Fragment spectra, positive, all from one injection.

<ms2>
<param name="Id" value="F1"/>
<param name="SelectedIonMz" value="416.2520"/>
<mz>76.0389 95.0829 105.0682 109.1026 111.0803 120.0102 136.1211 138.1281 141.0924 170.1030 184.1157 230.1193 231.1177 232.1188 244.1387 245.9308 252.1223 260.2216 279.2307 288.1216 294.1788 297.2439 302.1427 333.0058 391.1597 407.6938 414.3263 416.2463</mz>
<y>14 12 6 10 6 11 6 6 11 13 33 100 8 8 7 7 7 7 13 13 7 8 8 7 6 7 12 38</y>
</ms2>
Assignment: Fragments with one fitting formula: 111.0803 C7H11O+, 76.0389 C2H6NO2+. No confident formula. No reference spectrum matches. Retention time: 266 s.

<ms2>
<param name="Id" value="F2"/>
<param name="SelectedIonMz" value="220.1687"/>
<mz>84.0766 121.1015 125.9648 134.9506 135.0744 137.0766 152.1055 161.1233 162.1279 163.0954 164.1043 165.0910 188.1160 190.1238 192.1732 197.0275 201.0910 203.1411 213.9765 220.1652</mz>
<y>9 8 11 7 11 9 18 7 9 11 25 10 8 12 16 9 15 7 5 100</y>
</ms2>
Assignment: Losses from the precursor: NH3 to 203.1411, CO to 192.1732, C4H8 to 164.1043, C5H8 to 152.1055. Tentative formulas, best first: C14H22NO+, score 0.29. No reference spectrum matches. Retention time: 267 s.

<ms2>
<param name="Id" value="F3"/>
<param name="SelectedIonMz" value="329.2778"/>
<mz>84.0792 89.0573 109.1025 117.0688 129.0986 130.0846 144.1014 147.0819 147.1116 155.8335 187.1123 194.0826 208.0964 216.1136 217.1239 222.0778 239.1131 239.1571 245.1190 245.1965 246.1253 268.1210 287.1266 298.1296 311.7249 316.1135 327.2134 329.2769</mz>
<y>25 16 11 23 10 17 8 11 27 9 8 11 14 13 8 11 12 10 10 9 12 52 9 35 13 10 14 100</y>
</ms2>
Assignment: Best ion formula, uncertain: C18H37N2O3+. A better scan would help confirm this. Retention time: 276 s.

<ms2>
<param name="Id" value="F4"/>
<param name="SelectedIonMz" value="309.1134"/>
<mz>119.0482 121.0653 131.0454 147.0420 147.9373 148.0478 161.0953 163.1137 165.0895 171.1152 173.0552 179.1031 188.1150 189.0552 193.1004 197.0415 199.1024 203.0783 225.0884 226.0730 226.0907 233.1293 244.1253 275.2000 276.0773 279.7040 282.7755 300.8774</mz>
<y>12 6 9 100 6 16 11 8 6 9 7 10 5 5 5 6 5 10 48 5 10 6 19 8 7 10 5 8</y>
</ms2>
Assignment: Ion C19H17O4+, likely [M+H]+ of C19H16O4; structure open. Estimated probability 0.76. Retention time: 297 s.
Possible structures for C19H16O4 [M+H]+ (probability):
  Bisdemethoxycurcumin, O=C(C=Cc1ccc(O)cc1)CC(=O)C=Cc1ccc(O)cc1, p=26%
  5-hydroxy-1,7-bis(4-hydroxyphenyl)hepta-1,4,6-trien-3-one, O=C(C=Cc1ccc(O)cc1)C=C(O)C=Cc1ccc(O)cc1, p=10%
  other, p=64%
Assigned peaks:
  119.0482: C8H7O+
  147.0420: C9H7O2+
  161.0953: C11H13O+
  193.1004: C15H13+
  225.0884: C15H13O2+

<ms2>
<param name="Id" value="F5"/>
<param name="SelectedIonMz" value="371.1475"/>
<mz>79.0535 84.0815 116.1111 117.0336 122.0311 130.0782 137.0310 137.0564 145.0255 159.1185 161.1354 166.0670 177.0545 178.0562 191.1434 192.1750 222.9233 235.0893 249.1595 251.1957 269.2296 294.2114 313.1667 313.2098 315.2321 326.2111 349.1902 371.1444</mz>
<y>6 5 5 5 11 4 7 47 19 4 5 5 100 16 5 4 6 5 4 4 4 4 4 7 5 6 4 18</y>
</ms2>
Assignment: Best ion formula, uncertain: C21H23O6+. Estimated probability 0.55. Retention time: 298 s.
Assigned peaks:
  79.0535: C6H7+
  117.0336: C8H5O+
  177.0545: C10H9O3+
  371.1444: precursor

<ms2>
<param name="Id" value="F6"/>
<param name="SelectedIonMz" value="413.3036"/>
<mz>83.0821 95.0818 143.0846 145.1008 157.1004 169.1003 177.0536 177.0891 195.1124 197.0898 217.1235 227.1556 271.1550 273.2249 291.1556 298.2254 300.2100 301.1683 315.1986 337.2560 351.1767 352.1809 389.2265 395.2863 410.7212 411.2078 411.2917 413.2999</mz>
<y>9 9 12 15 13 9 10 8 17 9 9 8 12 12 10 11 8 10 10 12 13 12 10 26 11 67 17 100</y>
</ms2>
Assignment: Best ion formula, uncertain: C27H41O3+. Retention time: 305 s.

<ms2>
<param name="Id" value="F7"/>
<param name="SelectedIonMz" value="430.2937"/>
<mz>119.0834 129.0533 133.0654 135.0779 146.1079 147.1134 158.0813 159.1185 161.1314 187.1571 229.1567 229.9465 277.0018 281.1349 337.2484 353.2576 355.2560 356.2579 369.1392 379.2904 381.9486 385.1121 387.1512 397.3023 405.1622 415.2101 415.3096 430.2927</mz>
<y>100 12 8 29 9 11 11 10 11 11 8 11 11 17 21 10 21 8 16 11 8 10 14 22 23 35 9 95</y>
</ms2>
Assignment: Best ion formula, uncertain: C26H40NO4+. Retention time: 311 s.

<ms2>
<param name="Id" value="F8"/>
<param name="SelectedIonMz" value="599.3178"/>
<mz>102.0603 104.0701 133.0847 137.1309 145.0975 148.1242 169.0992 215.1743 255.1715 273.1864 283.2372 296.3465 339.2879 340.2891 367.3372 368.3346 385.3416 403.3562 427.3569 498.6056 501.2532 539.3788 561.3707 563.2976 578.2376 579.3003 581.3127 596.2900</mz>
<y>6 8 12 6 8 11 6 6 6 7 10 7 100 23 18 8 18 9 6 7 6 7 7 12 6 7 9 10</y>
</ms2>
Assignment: Best ion formula, uncertain: C32H48NaO9+. Estimated probability 0.55. Retention time: 322 s.
Assigned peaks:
  137.1309: C10H17+
  169.0992: C13H13+
  339.2879: C21H39O3+
  427.3569: C29H47O2+

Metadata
Source: Homo sapiens
MS platform: maXis impact HD
Sample: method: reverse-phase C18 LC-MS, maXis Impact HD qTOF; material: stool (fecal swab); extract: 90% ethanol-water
Data set: American Gut Phase 1 - Metabolomics
